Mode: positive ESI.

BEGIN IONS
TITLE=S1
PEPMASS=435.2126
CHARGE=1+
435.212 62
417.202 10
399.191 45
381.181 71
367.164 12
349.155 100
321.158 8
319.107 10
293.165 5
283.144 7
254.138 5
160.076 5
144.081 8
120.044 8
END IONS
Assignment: Losses from the precursor: H2O to 417.202, 2 H2O to 399.191, 3 H2O to 381.181. Formula candidates: C22H31N2O7+ (97% of fragment height). The first would be C22H30N2O7 as [M+H]+. Assuming C22H31N2O7+: assigned ions: 417.202 C22H29N2O6+, 399.191 C22H27N2O5+, 381.181 C22H25N2O4+, 367.164 C21H23N2O4+, 349.155 C21H21N2O3+, 321.158 C20H21N2O2+, 319.107 C19H15N2O3+, 293.165 C19H21N2O+, 283.144 C17H19N2O2+, 254.138 C13H20NO4+, 160.076 C10H10NO+, 144.081 C10H10N+, 120.044 C7H6NO+. It comes off at 98 s.

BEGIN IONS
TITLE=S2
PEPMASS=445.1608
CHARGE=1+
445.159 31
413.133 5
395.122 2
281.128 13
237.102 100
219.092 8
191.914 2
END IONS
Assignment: Best ion formula, uncertain: C22H25N2O8+. It comes off at 98 s.
Annotated peaks: 445.159: C22H25N2O8+ (precursor) | 413.133: C21H21N2O7+ | 281.128: C17H17N2O2+ | 237.102: C15H13N2O+ | 219.092: C15H11N2+

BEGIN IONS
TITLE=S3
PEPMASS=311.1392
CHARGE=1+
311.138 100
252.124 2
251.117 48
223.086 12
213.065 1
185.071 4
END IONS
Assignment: Tentatively Orantinib, Cc1[nH]c(C=C2C(O)=Nc3ccccc32)c(C)c1CCC(=O)O (C18H18N2O3, [M+H]+). It comes off at 98 s.
Structure candidates for C18H18N2O3 [M+H]+, most likely first: Orantinib, Cc1[nH]c(C=C2C(O)=Nc3ccccc32)c(C)c1CCC(=O)O 0.51 | none of these 0.49
Annotated peaks: 311.138: C18H19N2O3+ (precursor) | 251.117: C16H15N2O+ | 223.086: C14H11N2O+ | 185.071: C11H9N2O+

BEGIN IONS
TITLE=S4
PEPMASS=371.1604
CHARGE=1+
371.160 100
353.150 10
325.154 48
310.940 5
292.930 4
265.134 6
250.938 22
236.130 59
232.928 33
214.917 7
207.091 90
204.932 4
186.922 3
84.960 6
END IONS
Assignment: Best ion formula, uncertain: C20H23N2O5+. It comes off at 99 s.
Annotated peaks: 371.160: C20H23N2O5+ (precursor) | 353.150: C20H21N2O4+ | 325.154: C19H21N2O3+ | 265.134: C17H17N2O+ | 236.130: C16H16N2+• | 207.091: C14H11N2+

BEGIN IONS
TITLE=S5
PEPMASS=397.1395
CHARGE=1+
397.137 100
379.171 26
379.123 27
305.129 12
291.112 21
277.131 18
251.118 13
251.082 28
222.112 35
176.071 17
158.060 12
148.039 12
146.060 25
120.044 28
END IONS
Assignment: Best ion formula, uncertain: C21H21N2O6+. It comes off at 99 s.
Annotated peaks: 397.137: C21H21N2O6+ (precursor) | 305.129: C19H17N2O2+ | 291.112: C18H15N2O2+ | 251.118: C16H15N2O+ | 251.082: C15H11N2O2+ | 222.112: C12H16NO3+ | 176.071: C10H10NO2+ | 158.060: C10H8NO+ | 148.039: C8H6NO2+ | 146.060: C9H8NO+ | 120.044: C7H6NO+

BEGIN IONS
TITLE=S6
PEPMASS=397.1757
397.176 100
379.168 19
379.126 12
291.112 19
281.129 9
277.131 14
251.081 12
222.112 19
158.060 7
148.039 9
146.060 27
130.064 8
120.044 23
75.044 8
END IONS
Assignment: Ion C22H25N2O5+, likely [M+H]+ of C22H24N2O5; structure open. It comes off at 99 s.
Annotated peaks: 397.176: C22H25N2O5+ (precursor) | 291.112: C18H15N2O2+ | 281.129: C17H17N2O2+ | 277.131: C15H19NO4+• | 251.081: C15H11N2O2+ | 222.112: C12H16NO3+ | 158.060: C10H8NO+ | 148.039: C8H6NO2+ | 146.060: C9H8NO+ | 130.064: C9H8N+ | 120.044: C7H6NO+ | 75.044: C3H7O2+

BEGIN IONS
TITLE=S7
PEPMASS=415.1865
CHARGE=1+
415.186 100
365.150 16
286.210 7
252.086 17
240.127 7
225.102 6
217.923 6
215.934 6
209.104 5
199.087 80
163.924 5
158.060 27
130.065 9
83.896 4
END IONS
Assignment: Ion C22H27N2O6+, likely [M+H]+ of C22H26N2O6; structure open. This scan alone may not settle the call. It comes off at 99 s.
Annotated peaks: 415.186: C22H27N2O6+ (precursor) | 365.150: C21H21N2O4+ | 252.086: C12H14NO5+ | 225.102: C14H13N2O+ | 199.087: C12H11N2O+ | 158.060: C10H8NO+ | 130.065: C9H8N+

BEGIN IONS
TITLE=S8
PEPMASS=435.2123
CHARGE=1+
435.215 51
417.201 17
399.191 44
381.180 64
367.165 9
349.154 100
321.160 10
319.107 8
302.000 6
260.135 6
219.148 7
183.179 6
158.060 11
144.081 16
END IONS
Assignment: Losses from the precursor: H2O to 417.201, 2 H2O to 399.191, 3 H2O to 381.180. Formula candidates: C22H31N2O7+ (73% of fragment height). The first would be C22H30N2O7 as [M+H]+. Assuming C22H31N2O7+: fragment formulas: 417.201 C22H29N2O6+, 399.191 C22H27N2O5+, 381.180 C22H25N2O4+, 367.165 C21H23N2O4+, 349.154 C21H21N2O3+, 321.160 C20H21N2O2+, 319.107 C19H15N2O3+, 158.060 C10H8NO+, 144.081 C10H10N+. It comes off at 101 s.

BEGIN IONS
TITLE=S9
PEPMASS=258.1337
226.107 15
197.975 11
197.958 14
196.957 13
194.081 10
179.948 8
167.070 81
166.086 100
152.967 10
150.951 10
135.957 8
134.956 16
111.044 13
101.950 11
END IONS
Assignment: Ion C12H20NO5+, likely [M+H]+ of C12H19NO5; structure open. It comes off at 101 s.
Structure candidates for C12H19NO5 [M+H]+, most likely first: COC(=O)CCC1(CCC(=O)OC)CCC(=O)N1 0.38 | CCC(=O)NC1C=CC(CC(=O)OC)OC1CO 0.10 | none of these 0.52
Annotated peaks: 226.107: C11H16NO4+ | 194.081: C10H12NO3+ | 167.070: C9H11O3+ | 166.086: C9H12NO2+ | 111.044: C6H7O2+

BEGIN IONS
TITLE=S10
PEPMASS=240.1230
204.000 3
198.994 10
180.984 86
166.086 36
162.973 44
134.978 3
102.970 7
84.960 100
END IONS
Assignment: Likely inorganic or metal-containing ion. It comes off at 101 s.

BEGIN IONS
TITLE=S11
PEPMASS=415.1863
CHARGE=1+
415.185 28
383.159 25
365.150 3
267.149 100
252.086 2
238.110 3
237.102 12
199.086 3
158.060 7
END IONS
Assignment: Ion C22H27N2O6+, likely [M+H]+ of C22H26N2O6; structure open. It comes off at 102 s.
Annotated peaks: 415.185: C22H27N2O6+ (precursor) | 383.159: C21H23N2O5+ | 267.149: C17H19N2O+ | 237.102: C15H13N2O+ | 158.060: C10H8NO+

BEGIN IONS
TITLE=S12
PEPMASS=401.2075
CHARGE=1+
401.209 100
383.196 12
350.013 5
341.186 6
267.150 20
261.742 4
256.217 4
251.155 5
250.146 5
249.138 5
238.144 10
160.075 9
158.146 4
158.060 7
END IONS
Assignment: Best ion formula, uncertain: C22H29N2O5+. It comes off at 103 s.
Structure candidates for C22H28N2O5 [M+H]+, most likely first: CCC1CN2CCC3(O)C(=Nc4cccc(O)c43)C2CC1C(=CCO)C(=O)OC 0.14 | CCC1C[N+]2([O-])CCC3(C(=O)Nc4ccccc43)C2CC1C(=COC)C(=O)OC 0.09 | COc1ccc2nccc(C(OC(C)=O)C3CC4CCN3CC4(O)C(C)O)c2c1 0.08 | none of these 0.69
Annotated peaks: 401.209: C22H29N2O5+ (precursor) | 383.196: C22H27N2O4+ | 341.186: C20H25N2O3+ | 267.150: C17H19N2O+ | 256.217: C19H28+• | 251.155: C17H19N2+ | 250.146: C17H18N2+• | 249.138: C17H17N2+ | 238.144: C13H20NO3+ | 160.075: C10H10NO+ | 158.060: C10H8NO+

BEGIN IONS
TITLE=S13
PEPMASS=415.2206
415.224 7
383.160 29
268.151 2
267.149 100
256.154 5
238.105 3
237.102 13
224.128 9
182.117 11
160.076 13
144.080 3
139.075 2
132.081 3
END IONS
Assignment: The ion is C23H31N2O5+. This scan alone may not settle the call. It comes off at 104 s.
Annotated peaks: 415.224: C23H31N2O5+ (precursor) | 267.149: C17H19N2O+ | 256.154: C13H22NO4+ | 237.102: C15H13N2O+ | 224.128: C12H18NO3+ | 182.117: C10H16NO2+ | 160.076: C10H10NO+

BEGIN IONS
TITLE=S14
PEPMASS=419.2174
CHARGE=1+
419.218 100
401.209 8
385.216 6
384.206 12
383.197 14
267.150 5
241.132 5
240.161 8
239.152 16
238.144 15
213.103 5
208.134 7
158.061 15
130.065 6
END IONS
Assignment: Ion C22H31N2O6+, likely [M+H]+ of C22H30N2O6; structure open. This scan alone may not settle the call. It comes off at 104 s.
Annotated peaks: 419.218: C22H31N2O6+ (precursor) | 383.197: C22H27N2O4+ | 241.132: C12H19NO4+• | 239.152: C13H21NO3+• | 238.144: C13H20NO3+ | 213.103: C13H13N2O+ | 208.134: C12H18NO2+ | 158.061: C10H8NO+ | 130.065: C9H8N+

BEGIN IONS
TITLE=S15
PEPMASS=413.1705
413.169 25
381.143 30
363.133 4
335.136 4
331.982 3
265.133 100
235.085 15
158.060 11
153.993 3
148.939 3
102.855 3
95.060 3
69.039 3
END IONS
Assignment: Best ion formula, uncertain: C22H25N2O6+. Another ion of the same compound would help confirm this. It comes off at 105 s.
Annotated peaks: 413.169: C22H25N2O6+ (precursor) | 381.143: C21H21N2O5+ | 363.133: C21H19N2O4+ | 265.133: C17H17N2O+ | 235.085: C15H11N2O+ | 158.060: C10H8NO+

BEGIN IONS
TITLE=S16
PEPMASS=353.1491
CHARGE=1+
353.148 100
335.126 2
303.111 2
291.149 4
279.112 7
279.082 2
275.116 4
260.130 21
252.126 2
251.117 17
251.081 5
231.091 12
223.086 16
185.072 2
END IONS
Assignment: Best ion formula, uncertain: C20H21N2O4+. It comes off at 106 s.
Annotated peaks: 353.148: C20H21N2O4+ (precursor) | 303.111: C19H15N2O2+ | 291.149: C19H19N2O+ | 279.112: C17H15N2O2+ | 275.116: C15H17NO4+• | 260.130: C18H16N2+• | 252.126: C16H16N2O+• | 251.117: C16H15N2O+ | 251.081: C15H11N2O2+ | 231.091: C16H11N2+ | 223.086: C14H11N2O+ | 185.072: C11H9N2O+

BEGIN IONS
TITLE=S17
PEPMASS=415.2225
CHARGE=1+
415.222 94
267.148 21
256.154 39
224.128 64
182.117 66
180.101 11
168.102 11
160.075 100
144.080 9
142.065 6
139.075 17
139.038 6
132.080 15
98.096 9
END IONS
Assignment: Ion C23H31N2O5+, likely [M+H]+ of C23H30N2O5; structure open. Class: Indoles and derivatives. It comes off at 106 s.
Annotated peaks: 415.222: C23H31N2O5+ (precursor) | 267.148: C17H19N2O+ | 256.154: C13H22NO4+ | 224.128: C12H18NO3+ | 182.117: C10H16NO2+ | 180.101: C10H14NO2+ | 168.102: C9H14NO2+ | 160.075: C10H10NO+ | 144.080: C10H10N+ | 142.065: C10H8N+ | 139.075: C8H11O2+ | 139.038: C7H7O3+ | 132.080: C9H10N+ | 98.096: C6H12N+

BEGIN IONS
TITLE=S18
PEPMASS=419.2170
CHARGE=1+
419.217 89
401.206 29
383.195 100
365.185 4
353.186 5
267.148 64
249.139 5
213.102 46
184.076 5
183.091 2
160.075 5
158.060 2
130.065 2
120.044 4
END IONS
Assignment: Ion C22H31N2O6+, likely [M+H]+ of C22H30N2O6; structure open. It comes off at 110 s.
Annotated peaks: 419.217: C22H31N2O6+ (precursor) | 401.206: C22H29N2O5+ | 383.195: C22H27N2O4+ | 365.185: C22H25N2O3+ | 353.186: C21H25N2O3+ | 267.148: C17H19N2O+ | 213.102: C13H13N2O+ | 184.076: C12H10NO+ | 160.075: C10H10NO+ | 120.044: C7H6NO+

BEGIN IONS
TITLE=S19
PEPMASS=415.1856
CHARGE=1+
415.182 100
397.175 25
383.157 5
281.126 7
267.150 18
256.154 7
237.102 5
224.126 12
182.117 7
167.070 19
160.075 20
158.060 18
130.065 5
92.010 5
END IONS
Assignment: Losses from the precursor: H2O to 397.175. By mass alone: 130.065 C9H8N+. Commonly read as 130.065 (indole methylene), though other structures fit. It comes off at 112 s.

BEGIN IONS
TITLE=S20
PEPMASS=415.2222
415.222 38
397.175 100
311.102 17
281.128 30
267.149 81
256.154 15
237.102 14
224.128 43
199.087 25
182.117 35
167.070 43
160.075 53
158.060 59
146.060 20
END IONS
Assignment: The ion is C23H31N2O5+. Class: Indoles and derivatives. This scan alone may not settle the call. It comes off at 112 s.
Annotated peaks: 415.222: C23H31N2O5+ (precursor) | 281.128: C17H17N2O2+ | 267.149: C17H19N2O+ | 256.154: C13H22NO4+ | 237.102: C15H13N2O+ | 224.128: C12H18NO3+ | 199.087: C12H11N2O+ | 182.117: C10H16NO2+ | 167.070: C9H11O3+ | 160.075: C10H10NO+ | 158.060: C10H8NO+ | 146.060: C9H8NO+

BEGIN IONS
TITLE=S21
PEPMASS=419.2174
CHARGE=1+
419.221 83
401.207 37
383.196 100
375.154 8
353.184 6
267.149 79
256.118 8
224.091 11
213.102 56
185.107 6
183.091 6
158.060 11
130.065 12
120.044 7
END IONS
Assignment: Losses from the precursor: H2O to 401.207, 2 H2O to 383.196. Formula candidates: C22H31N2O6+ (94% of fragment height). The first would be C22H30N2O6 as [M+H]+. Assuming C22H31N2O6+: peaks explained: 401.207 C22H29N2O5+, 383.196 C22H27N2O4+, 375.154 C19H23N2O6+, 267.149 C17H19N2O+, 256.118 C12H18NO5+, 224.091 C11H14NO4+, 213.102 C13H13N2O+, 185.107 C12H13N2+, 183.091 C12H11N2+, 158.060 C10H8NO+, 130.065 C9H8N+, 120.044 C7H6NO+. It comes off at 112 s.

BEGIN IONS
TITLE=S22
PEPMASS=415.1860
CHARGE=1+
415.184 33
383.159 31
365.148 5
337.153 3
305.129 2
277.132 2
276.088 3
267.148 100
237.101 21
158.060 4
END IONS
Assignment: Ion C22H27N2O6+, likely [M+H]+ of C22H26N2O6; structure open. It comes off at 114 s.
Annotated peaks: 415.184: C22H27N2O6+ (precursor) | 383.159: C21H23N2O5+ | 365.148: C21H21N2O4+ | 267.148: C17H19N2O+ | 237.101: C15H13N2O+ | 158.060: C10H8NO+

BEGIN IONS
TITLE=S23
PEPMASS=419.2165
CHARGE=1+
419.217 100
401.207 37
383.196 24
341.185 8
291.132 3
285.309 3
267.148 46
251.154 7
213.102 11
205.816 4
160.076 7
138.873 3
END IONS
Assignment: Ion C22H31N2O6+, likely [M+H]+ of C22H30N2O6; structure open. It comes off at 115 s.
Annotated peaks: 419.217: C22H31N2O6+ (precursor) | 401.207: C22H29N2O5+ | 383.196: C22H27N2O4+ | 341.185: C20H25N2O3+ | 267.148: C17H19N2O+ | 251.154: C17H19N2+ | 213.102: C13H13N2O+ | 160.076: C10H10NO+

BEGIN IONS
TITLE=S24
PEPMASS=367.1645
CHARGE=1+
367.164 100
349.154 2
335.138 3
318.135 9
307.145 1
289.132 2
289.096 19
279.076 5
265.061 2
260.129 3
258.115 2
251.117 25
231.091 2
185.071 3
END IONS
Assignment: Ion C21H23N2O4+, likely [M+H]+ of C21H22N2O4; structure open. It comes off at 117 s.
Annotated peaks: 367.164: C21H23N2O4+ (precursor) | 349.154: C21H21N2O3+ | 335.138: C20H19N2O3+ | 318.135: C20H18N2O2+• | 307.145: C19H19N2O2+ | 289.096: C18H13N2O2+ | 279.076: C16H11N2O3+ | 265.061: C15H9N2O3+ | 260.129: C15H18NO3+ | 251.117: C16H15N2O+ | 231.091: C16H11N2+ | 185.071: C11H9N2O+

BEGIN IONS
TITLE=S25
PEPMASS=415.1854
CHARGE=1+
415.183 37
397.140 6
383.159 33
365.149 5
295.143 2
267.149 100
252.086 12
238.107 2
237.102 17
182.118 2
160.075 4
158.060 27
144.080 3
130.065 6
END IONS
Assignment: Ion C22H27N2O6+, likely [M+H]+ of C22H26N2O6; structure open. It comes off at 117 s.
Annotated peaks: 415.183: C22H27N2O6+ (precursor) | 383.159: C21H23N2O5+ | 365.149: C21H21N2O4+ | 267.149: C17H19N2O+ | 252.086: C12H14NO5+ | 237.102: C15H13N2O+ | 158.060: C10H8NO+ | 130.065: C9H8N+

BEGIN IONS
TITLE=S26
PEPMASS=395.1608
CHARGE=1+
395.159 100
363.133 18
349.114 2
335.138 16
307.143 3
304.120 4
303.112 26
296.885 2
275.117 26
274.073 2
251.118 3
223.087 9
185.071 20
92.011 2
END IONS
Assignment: Ion C22H23N2O5+, likely [M+H]+ of C22H22N2O5; structure open. It comes off at 118 s.
Annotated peaks: 395.159: C22H23N2O5+ (precursor) | 363.133: C21H19N2O4+ | 335.138: C20H19N2O3+ | 307.143: C19H19N2O2+ | 304.120: C19H16N2O2+• | 303.112: C19H15N2O2+ | 275.117: C18H15N2O+ | 251.118: C16H15N2O+ | 223.087: C14H11N2O+ | 185.071: C11H9N2O+

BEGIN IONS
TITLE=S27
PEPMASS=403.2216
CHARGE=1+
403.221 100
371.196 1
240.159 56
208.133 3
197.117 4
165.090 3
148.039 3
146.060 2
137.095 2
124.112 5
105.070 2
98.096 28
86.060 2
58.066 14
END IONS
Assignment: Ion C22H31N2O5+, likely [M+H]+ of C22H30N2O5; structure open. It comes off at 119 s.
Annotated peaks: 403.221: C22H31N2O5+ (precursor) | 240.159: C13H22NO3+ | 208.133: C12H18NO2+ | 197.117: C11H17O3+ | 165.090: C10H13O2+ | 148.039: C8H6NO2+ | 124.112: C8H14N+ | 98.096: C6H12N+ | 58.066: C3H8N+

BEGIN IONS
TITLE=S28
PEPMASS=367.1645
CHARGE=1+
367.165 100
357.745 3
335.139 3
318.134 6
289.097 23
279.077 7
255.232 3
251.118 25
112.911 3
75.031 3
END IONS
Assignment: Ion C21H23N2O4+, likely [M+H]+ of C21H22N2O4; structure open. It comes off at 119 s.
Annotated peaks: 367.165: C21H23N2O4+ (precursor) | 335.139: C20H19N2O3+ | 289.097: C18H13N2O2+ | 279.077: C16H11N2O3+ | 251.118: C16H15N2O+

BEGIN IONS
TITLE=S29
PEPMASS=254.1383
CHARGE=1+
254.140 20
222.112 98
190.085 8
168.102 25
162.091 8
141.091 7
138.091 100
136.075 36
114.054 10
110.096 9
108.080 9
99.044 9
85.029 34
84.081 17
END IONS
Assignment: Losses from the precursor: CH4O to 222.112. Formula candidates: C13H20NO4+ (93% of fragment height). Assuming C13H20NO4+: assigned ions: 222.112 C12H16NO3+, 168.102 C9H14NO2+, 162.091 C10H12NO+, 141.091 C8H13O2+, 138.091 C8H12NO+, 136.075 C8H10NO+, 114.054 C5H8NO2+, 110.096 C7H12N+, 108.080 C7H10N+, 99.044 C5H7O2+, 85.029 C4H5O2+, 84.081 C5H10N+. It comes off at 120 s.

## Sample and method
MS platform: LTQ Orbitrap
Method: positive mode, LTQ Orbitrap
Material: pure plant-isolated natural compound
Run type: standard
Project: MSMS-Chooser-[PF017811-01]
Keywords: Natural Products, Plant isolated compounds, Pure compounds
Accession: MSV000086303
